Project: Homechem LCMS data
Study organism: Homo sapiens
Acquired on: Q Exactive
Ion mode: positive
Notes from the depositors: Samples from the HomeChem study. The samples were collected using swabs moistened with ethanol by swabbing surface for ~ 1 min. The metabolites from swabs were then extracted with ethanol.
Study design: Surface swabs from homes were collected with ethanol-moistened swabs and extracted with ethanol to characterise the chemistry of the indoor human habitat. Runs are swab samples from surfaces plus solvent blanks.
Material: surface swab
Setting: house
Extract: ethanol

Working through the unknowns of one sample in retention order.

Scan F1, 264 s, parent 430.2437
88.039:100
97.065:15 <C6H9O+>
99.044:22 <C5H7O2+>
107.085:8 <C8H11+>
115.075:38 <C6H11O2+>
125.096:12
127.111:10 <C8H15O+>
141.091:63 <C8H13O2+>
202.107:25 <C9H16NO4+>
209.153:7 <C13H21O2+>
295.227:10 <C18H31O3+ loss of C3H5NO5>
359.258:10
377.268:28
395.280:10
Interpretation: Ion formula probably C21H36NO8+. This spectrum alone may not be enough to confirm it. Estimated probability 0.65.

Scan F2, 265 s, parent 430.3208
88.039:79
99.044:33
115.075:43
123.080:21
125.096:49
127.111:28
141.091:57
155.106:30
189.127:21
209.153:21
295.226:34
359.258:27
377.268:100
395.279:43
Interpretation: Low-mass fragments fit 141.091 C8H13O2+, 127.111 C8H15O+, 123.080 C8H11O+, 115.075 C6H11O2+, 99.044 C5H7O2+, 88.039 C3H6NO2+.

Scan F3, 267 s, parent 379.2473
93.070:10 <C7H9+>
95.085:9 <C7H11+>
105.070:7 <C8H9+>
107.085:13 <C8H11+>
109.065:9 <C7H9O+>
121.101:9 <C9H13+>
123.080:8 <C8H11O+>
125.096:11
127.111:9 <C8H15O+>
147.117:7 <C11H15+>
149.096:7 <C10H13O+>
209.117:24 <C12H17O3+ loss of C10H18O2>
251.125:12
379.246:100 <precursor>
Interpretation: Ion C22H35O5+, likely [M+H]+ of C22H34O5; structure open. Estimated probability 0.82.

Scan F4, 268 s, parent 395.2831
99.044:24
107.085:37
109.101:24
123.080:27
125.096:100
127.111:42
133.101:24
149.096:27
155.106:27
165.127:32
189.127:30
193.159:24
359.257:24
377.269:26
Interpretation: Low-mass fragments fit 165.127 C11H17O+, 155.106 C9H15O2+, 149.096 C10H13O+, 133.101 C10H13+, 127.111 C8H15O+, 123.080 C8H11O+, 109.101 C8H13+, 107.085 C8H11+, 99.044 C5H7O2+.

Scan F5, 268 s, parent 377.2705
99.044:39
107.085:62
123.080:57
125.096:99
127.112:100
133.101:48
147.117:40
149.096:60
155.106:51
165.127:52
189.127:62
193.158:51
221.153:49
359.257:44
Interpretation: Ranked ion formulas (unconfirmed): C20H41O4S+ (score 0.86, explains 90%). Top candidate: [M+H]+ of C20H40O4S. Assuming C20H41O4S+: assigned ions: 193.158 C13H21O+, 189.127 C13H17O+, 165.127 C11H17O+, 155.106 C9H15O2+, 149.096 C10H13O+, 147.117 C11H15+, 133.101 C10H13+, 127.112 C8H15O+, 123.080 C8H11O+, 107.085 C8H11+, 99.044 C5H7O2+.

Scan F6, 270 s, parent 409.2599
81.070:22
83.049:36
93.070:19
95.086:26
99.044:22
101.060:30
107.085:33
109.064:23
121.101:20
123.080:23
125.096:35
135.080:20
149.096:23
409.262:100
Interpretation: Low-mass fragments fit 149.096 C10H13O+, 135.080 C9H11O+, 123.080 C8H11O+, 121.101 C9H13+, 109.064 C7H9O+, 107.085 C8H11+, 101.060 C5H9O2+, 99.044 C5H7O2+, 95.086 C7H11+, 93.070 C7H9+, 83.049 C5H7O+, 81.070 C6H9+. Ranked ion formulas (unconfirmed): C20H41O6S+ (score 0.09, explains 100%).

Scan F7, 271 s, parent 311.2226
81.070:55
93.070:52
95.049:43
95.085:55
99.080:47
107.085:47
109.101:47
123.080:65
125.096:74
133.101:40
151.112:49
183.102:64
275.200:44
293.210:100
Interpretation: Mass differences fit 2 H2O to 275.200. Low-mass fragments fit 151.112 C10H15O+, 133.101 C10H13+, 123.080 C8H11O+, 109.101 C8H13+, 107.085 C8H11+, 99.080 C6H11O+, 95.085 C7H11+, 95.049 C6H7O+, 93.070 C7H9+, 81.070 C6H9+.

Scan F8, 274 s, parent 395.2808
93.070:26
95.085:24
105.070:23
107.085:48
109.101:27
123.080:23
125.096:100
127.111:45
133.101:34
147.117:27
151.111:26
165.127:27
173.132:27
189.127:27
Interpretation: Low-mass fragments fit 173.132 C13H17+, 165.127 C11H17O+, 151.111 C10H15O+, 147.117 C11H15+, 133.101 C10H13+, 127.111 C8H15O+, 123.080 C8H11O+, 109.101 C8H13+, 107.085 C8H11+, 105.070 C8H9+, 95.085 C7H11+, 93.070 C7H9+.

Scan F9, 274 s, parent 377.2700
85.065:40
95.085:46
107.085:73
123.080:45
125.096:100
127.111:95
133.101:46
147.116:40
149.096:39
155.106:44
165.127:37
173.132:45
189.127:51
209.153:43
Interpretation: Ranked ion formulas (unconfirmed): C20H41O4S+ (score 0.80, explains 95%). Top candidate: [M+H]+ of C20H40O4S. Assuming C20H41O4S+: main product ions: 189.127 C13H17O+, 173.132 C13H17+, 165.127 C11H17O+, 155.106 C9H15O2+, 149.096 C10H13O+, 147.116 C11H15+, 133.101 C10H13+, 127.111 C8H15O+, 123.080 C8H11O+, 107.085 C8H11+, 95.085 C7H11+, 85.065 C5H9O+.

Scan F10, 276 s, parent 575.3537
88.039:15 <C3H6NO2+>
101.059:41 <C5H9O2+>
111.044:60 <C6H7O2+>
129.054:100 <C6H9O3+>
137.132:30 <C10H17+>
147.065:90 <C6H11O4+>
155.070:11 <C8H11O3+>
173.080:15 <C8H13O4+>
180.138:24 <C11H18NO+>
201.112:18 <C10H17O4+>
242.175:10 <C13H24NO3+>
267.170:15 <C14H23N2O3+>
295.201:83 <C16H27N2O3+>
557.345:11
Interpretation: Ion C28H51N2O10+, likely [M+H]+ of C28H50N2O10; structure open. Estimated probability 0.79.

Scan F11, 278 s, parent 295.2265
81.070:19 <C6H9+>
93.070:18 <C7H9+>
95.085:21 <C7H11+>
107.085:21 <C8H11+ loss of C10H20O3>
109.101:12 <C8H13+ loss of C10H18O3>
121.101:16 <C9H13+ loss of C9H18O3>
125.059:15 <C7H9O2+ loss of C11H22O>
125.096:11
127.112:15 <C8H15O+ loss of C10H16O2>
133.101:13 <C10H13+ loss of C8H18O3>
209.117:25 <C12H17O3+ loss of C6H14>
211.075:100
277.216:17 <C18H29O2+ loss of H2O>
295.226:12 <precursor>
Interpretation: Ion C18H31O3+, likely [M+H]+ of C18H30O3; structure open. Estimated probability 0.94.

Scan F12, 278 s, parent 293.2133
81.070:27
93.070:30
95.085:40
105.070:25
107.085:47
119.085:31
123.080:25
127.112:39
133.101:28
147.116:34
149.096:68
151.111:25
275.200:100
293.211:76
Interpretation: Low-mass fragments fit 93.070 C7H9+, 81.070 C6H9+.

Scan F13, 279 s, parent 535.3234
107.085:5 <C8H11+>
184.074:5
193.120:5 <C10H18NaO2+>
249.146:6 <C13H22NaO3+>
251.126:5 <C12H20NaO4+>
309.165:9
335.182:16 <C17H28NaO5+>
393.226:17 <C22H33O6+ loss of C6H15NaO2>
419.240:50 <C22H36NaO6+ loss of C6H12O2>
433.259:4 <C25H37O6+ loss of C3H11NaO2>
461.253:7
477.283:18
517.316:5
535.325:100 <precursor>
Interpretation: Ion formula probably C28H48NaO8+. A better scan would help confirm this. Estimated probability 0.70.

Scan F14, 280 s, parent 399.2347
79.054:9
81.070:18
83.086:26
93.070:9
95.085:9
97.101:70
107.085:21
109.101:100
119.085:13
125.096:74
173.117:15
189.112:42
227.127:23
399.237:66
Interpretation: Low-mass fragments fit 173.117 C9H17O3+, 119.085 C9H11+, 109.101 C8H13+, 107.085 C8H11+, 97.101 C7H13+, 95.085 C7H11+, 93.070 C7H9+, 83.086 C6H11+, 81.070 C6H9+, 79.054 C6H7+. Ranked ion formulas (unconfirmed): C19H36NaO7+ (score 0.19, explains 100%).

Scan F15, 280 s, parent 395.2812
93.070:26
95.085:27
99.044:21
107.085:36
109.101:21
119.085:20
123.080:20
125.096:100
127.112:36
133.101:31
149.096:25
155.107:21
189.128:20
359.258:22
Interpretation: Low-mass fragments fit 155.107 C9H15O2+, 149.096 C10H13O+, 133.101 C10H13+, 127.112 C8H15O+, 123.080 C8H11O+, 119.085 C9H11+, 109.101 C8H13+, 107.085 C8H11+, 99.044 C5H7O2+, 95.085 C7H11+, 93.070 C7H9+. Ranked ion formulas (unconfirmed): C20H43O5S+ (score 0.27, explains 95%).

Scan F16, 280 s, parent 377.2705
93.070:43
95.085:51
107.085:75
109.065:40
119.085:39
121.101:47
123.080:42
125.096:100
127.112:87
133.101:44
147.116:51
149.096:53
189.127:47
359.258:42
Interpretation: Low-mass fragments fit 149.096 C10H13O+, 147.116 C11H15+, 133.101 C10H13+, 127.112 C8H15O+, 123.080 C8H11O+, 121.101 C9H13+, 119.085 C9H11+, 109.065 C7H9O+, 107.085 C8H11+, 95.085 C7H11+, 93.070 C7H9+. Ranked ion formulas (unconfirmed): C20H41O4S+ (score 0.19, explains 95%).

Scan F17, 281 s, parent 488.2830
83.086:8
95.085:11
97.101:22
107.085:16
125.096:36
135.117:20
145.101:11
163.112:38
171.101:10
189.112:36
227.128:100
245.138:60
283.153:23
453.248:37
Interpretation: Low-mass fragments fit 171.101 C9H15O3+, 163.112 C11H15O+, 145.101 C11H13+, 135.117 C10H15+, 107.085 C8H11+, 97.101 C7H13+, 95.085 C7H11+, 83.086 C6H11+. Ranked ion formulas (unconfirmed): C24H42NO9+ (score 0.22, explains 100%).

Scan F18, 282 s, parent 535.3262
115.075:10 <C6H11O2+>
125.096:6
149.096:4 <C10H13O+>
249.146:7
251.126:6
309.167:10
333.203:4
335.182:16
393.225:19 <C22H33O6+ loss of C8H14O2>
419.240:27
435.273:4 <C25H39O6+ loss of C5H8O2>
477.283:12 <C27H41O7+ loss of C3H6O>
517.314:7 <C30H45O7+ loss of H2O>
535.324:100 <precursor>
Interpretation: Ion formula probably C30H47O8+. A better scan would help confirm this. Estimated probability 0.82.
Possible structures for C30H46O8 [M+H]+ (probability): Cucurbitacin H, CC1(C)C(=O)C(O)CC2C1=CCC1C2(C)C(=O)CC2(C)C(C(C)(O)C(=O)CC(O)C(C)(C)O)C(O)CC12C: 0.10 | CC(C)(O)C(O)CC(=O)C(C)(O)C1C(O)CC2(C)C3CC=C4C(CC(=O)C(O)C4(C)C)C3(C)C(=O)CC12C: 0.08 | none of these: 0.82

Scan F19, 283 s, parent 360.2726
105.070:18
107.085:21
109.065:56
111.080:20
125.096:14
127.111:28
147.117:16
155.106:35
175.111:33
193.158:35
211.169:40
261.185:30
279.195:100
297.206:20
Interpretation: Low-mass fragments fit 155.106 C9H15O2+, 147.117 C11H15+, 127.111 C8H15O+, 111.080 C7H11O+, 109.065 C7H9O+, 107.085 C8H11+, 105.070 C8H9+. Ranked ion formulas (unconfirmed): C19H38NO5+ (score 0.45, explains 97%).

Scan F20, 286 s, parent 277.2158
93.070:38 <C7H9+ loss of C11H20O2>
95.085:28 <C7H11+ loss of C11H18O2>
105.070:23 <C8H9+ loss of C10H20O2>
107.085:41 <C8H11+ loss of C10H18O2>
119.085:24 <C9H11+ loss of C9H18O2>
121.101:31 <C9H13+ loss of C9H16O2>
133.065:26 <C9H9O+ loss of C9H20O>
133.101:25 <C10H13+ loss of C8H16O2>
135.117:25 <C10H15+ loss of C8H14O2>
149.132:32 <C11H17+ loss of C7H12O2>
161.060:100
178.062:34
221.081:40
277.215:66 <precursor>
Interpretation: Composition C18H29O2+; not identified further. Estimated probability 1.00.

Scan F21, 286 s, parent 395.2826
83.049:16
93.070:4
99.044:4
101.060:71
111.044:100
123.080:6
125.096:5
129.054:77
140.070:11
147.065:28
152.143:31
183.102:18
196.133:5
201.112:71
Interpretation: Low-mass fragments fit 152.143 C10H18N+, 147.065 C6H11O4+, 140.070 C7H10NO2+, 129.054 C6H9O3+, 123.080 C8H11O+, 111.044 C6H7O2+, 101.060 C5H9O2+, 83.049 C5H7O+.

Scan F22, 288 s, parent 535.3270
97.101:6 <C7H13+>
99.044:7 <C5H7O2+>
107.085:7 <C8H11+>
123.080:5 <C8H11O+>
125.096:14
149.096:7 <C10H13O+>
161.096:7 <C11H13O+>
193.119:5
251.125:7
335.183:13
393.224:19
419.240:8
477.281:5
535.325:100 <precursor>
Interpretation: Ion formula probably C30H47O8+. A better scan would help confirm this. Estimated probability 0.80.
Possible structures for C30H46O8 [M+H]+ (probability): Cucurbitacin H, CC1(C)C(=O)C(O)CC2C1=CCC1C2(C)C(=O)CC2(C)C(C(C)(O)C(=O)CC(O)C(C)(C)O)C(O)CC12C: 0.10 | CC(C)(O)C(O)CC(=O)C(C)(O)C1C(O)CC2(C)C3CC=C4C(CC(=O)C(O)C4(C)C)C3(C)C(=O)CC12C: 0.08 | none of these: 0.82

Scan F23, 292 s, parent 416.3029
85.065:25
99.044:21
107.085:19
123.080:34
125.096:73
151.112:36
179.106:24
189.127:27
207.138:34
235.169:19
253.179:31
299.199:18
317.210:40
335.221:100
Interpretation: Low-mass fragments fit 151.112 C10H15O+, 123.080 C8H11O+, 107.085 C8H11+, 99.044 C5H7O2+, 85.065 C5H9O+.

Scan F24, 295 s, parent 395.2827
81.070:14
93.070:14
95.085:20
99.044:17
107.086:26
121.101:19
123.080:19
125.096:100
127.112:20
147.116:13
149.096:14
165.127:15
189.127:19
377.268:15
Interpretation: Low-mass fragments fit 165.127 C11H17O+, 149.096 C10H13O+, 147.116 C11H15+, 127.112 C8H15O+, 123.080 C8H11O+, 121.101 C9H13+, 107.086 C8H11+, 99.044 C5H7O2+, 95.085 C7H11+, 93.070 C7H9+, 81.070 C6H9+.

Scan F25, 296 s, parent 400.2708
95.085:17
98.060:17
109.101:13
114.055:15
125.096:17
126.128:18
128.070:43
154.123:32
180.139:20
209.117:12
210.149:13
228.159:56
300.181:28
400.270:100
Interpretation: Low-mass fragments fit 154.123 C9H16NO+, 128.070 C6H10NO2+, 126.128 C8H16N+, 114.055 C5H8NO2+, 109.101 C8H13+, 98.060 C5H8NO+, 95.085 C7H11+.

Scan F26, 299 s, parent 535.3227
97.065:10 <C6H9O+>
107.085:2
114.091:25
115.075:100 <C6H11O2+>
123.080:2
125.096:3
229.143:6 <C12H21O4+>
247.153:2
319.188:2
342.229:2
517.313:2
535.325:24 <precursor>
Interpretation: Ion formula probably C28H48NaO8+. A better scan would help confirm this. Estimated probability 0.63.

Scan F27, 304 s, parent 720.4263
101.060:21 <C5H9O2+>
111.044:48 <C6H7O2+>
129.054:70 <C6H9O3+>
137.132:21 <C10H17+>
147.065:36 <C6H11O4+>
173.081:23 <C8H13O4+>
180.138:15 <C11H18NO+>
183.102:19 <C10H15O3+>
201.112:100 <C10H17O4+>
267.170:16 <C14H23N2O3+>
295.201:53 <C16H27N2O3+>
329.158:18 <C16H25O7+>
401.217:23 <C20H33O8+>
685.385:18
Interpretation: Ion formula probably C34H62N3O13+. Estimated probability 0.64.

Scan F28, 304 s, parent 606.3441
83.086:32 <C6H11+>
97.101:44 <C7H13+>
125.096:72
175.096:22 <C8H15O4+>
189.112:54 <C9H17O4+>
213.112:43 <C11H17O4+>
227.127:100 <C12H19O4+>
245.137:20 <C12H21O5+>
383.205:34 <C20H31O7+>
397.220:21 <C21H33O7+>
401.215:45 <C20H33O8+>
415.230:20 <C21H35O8+ loss of C8H17NO4>
553.297:23
571.308:25 <C29H47O11+ loss of H2O + NH3>
Interpretation: Ion formula probably C29H52NO12+.

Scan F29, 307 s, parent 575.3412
83.086:19 <C6H11+>
97.101:70 <C7H13+>
107.085:22 <C8H11+>
125.096:100
153.091:17 <C9H13O2+>
171.101:18 <C9H15O3+>
189.112:83 <C9H17O4+>
227.127:67 <C12H19O4+>
245.138:16 <C12H21O5+>
369.227:36 <C20H33O6+>
387.237:36 <C20H35O7+ loss of C9H16O4>
415.232:21 <C21H35O8+ loss of C8H16O3>
539.320:20 <C29H47O9+ loss of 2 H2O>
557.331:15 <C29H49O10+ loss of H2O>
Interpretation: Ion formula probably C29H51O11+.
